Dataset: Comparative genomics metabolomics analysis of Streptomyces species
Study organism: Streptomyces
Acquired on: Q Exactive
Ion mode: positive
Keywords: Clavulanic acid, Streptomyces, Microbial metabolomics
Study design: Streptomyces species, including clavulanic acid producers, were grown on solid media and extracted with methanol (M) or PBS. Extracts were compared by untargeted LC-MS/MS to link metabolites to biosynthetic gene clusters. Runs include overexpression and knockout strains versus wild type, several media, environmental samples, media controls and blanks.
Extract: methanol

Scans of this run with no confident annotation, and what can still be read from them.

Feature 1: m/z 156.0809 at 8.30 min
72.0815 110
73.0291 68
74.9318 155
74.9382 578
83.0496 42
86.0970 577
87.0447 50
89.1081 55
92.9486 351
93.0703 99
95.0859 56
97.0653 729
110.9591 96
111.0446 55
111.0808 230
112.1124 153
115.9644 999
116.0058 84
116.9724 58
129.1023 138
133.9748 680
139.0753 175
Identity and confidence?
No formula scored well. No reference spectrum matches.

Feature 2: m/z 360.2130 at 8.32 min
72.0814 999 C4H10N+
98.0604 98 C5H8NO+
118.0864 34
144.0655 76 C6H10NO3+
152.1069 49 C9H14NO+
180.1018 21
197.1284 63 C10H17N2O2+
217.1546 132 C10H21N2O3+
225.1232 99 C11H17N2O3+
243.1338 260 C11H19N2O4+
297.1806 20
360.2126 154 C16H30N3O6+ (precursor)
Which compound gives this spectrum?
[M+H]+ of C16H29N3O6; a weak lead is CC(C)C(NC(=O)C(NC(=O)CCCC(N)C(=O)O)C(C)C)C(=O)O or something close to it. (p = 0.52).
Ranked candidates for C16H29N3O6 [M+H]+: CC(C)C(NC(=O)C(NC(=O)CCCC(N)C(=O)O)C(C)C)C(=O)O: 39% | not listed: 61%

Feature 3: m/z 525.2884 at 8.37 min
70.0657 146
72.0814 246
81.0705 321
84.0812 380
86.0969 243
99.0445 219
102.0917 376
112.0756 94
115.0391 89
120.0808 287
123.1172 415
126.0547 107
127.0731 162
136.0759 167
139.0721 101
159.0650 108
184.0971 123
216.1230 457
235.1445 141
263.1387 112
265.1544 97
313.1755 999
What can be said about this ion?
Small ions: 136.0759 C8H10NO+, 123.1172 C9H15+, 120.0808 C8H10N+, 115.0391 C5H7O3+, 112.0756 C6H10NO+, 102.0917 C5H12NO+, 99.0445 C5H7O2+, 86.0969 C5H12N+, 84.0812 C5H10N+, 81.0705 C6H9+, 72.0814 C4H10N+, 70.0657 C4H8N+. No formula scored well. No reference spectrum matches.
